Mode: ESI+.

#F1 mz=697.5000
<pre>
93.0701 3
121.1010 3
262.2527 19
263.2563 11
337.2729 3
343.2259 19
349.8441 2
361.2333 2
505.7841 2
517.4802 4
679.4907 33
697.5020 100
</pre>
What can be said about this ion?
Precursor loses H2O to 679.4907. Low-mass fragments fit 121.1010 C9H13+, 93.0701 C7H9+. Retention time: 378 s.

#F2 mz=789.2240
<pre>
121.0284 13 "C7H5O2+"
145.0287 19 "C9H5O2+"
148.8151 3
148.9705 3
175.0385 12 "C10H7O3+"
177.0546 100 "C10H9O3+"
190.0278 2
207.0656 40 "C11H11O4+"
224.0555 6
259.8187 3
321.0967 3
324.0624 3
324.9807 3
339.1093 4
686.9860 3
</pre>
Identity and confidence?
Likely formula C37H40O19 ([M+H]+, ion C37H41O19+). (p = 0.83). Retention time: 173 s.

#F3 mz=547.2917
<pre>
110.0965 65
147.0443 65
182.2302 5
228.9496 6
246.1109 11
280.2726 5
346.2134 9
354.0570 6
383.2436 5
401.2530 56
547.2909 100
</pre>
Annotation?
Low-mass fragments fit 110.0965 C7H12N+. Candidate ion formulas, none certain: C31H39N4O5+ 0.09. Retention time: 159 s.

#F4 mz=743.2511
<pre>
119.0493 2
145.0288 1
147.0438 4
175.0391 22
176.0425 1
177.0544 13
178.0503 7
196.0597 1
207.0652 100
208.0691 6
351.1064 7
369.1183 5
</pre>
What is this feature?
Candidate ion formulas, none certain: C32H43N2O18+ 0.33. Retention time: 169 s.

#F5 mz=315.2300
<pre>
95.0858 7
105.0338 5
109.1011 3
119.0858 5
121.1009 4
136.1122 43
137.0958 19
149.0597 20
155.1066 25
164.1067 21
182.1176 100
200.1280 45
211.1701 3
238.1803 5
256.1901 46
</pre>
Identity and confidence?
Low-mass fragments fit 155.1066 C9H15O2+, 136.1122 C9H14N+, 95.0858 C7H11+. Retention time: 302 s.

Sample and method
Organism or sample type: Zea mays, Bacillus subtilis
MS platform: Q-Exactive
Preparation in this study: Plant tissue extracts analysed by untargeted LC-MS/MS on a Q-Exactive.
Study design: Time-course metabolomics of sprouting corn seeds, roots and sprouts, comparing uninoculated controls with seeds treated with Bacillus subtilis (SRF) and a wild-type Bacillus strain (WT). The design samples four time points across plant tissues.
Sample metadata: material: sprout; time: time point T2
Project: Corn Time Laps II
Keywords: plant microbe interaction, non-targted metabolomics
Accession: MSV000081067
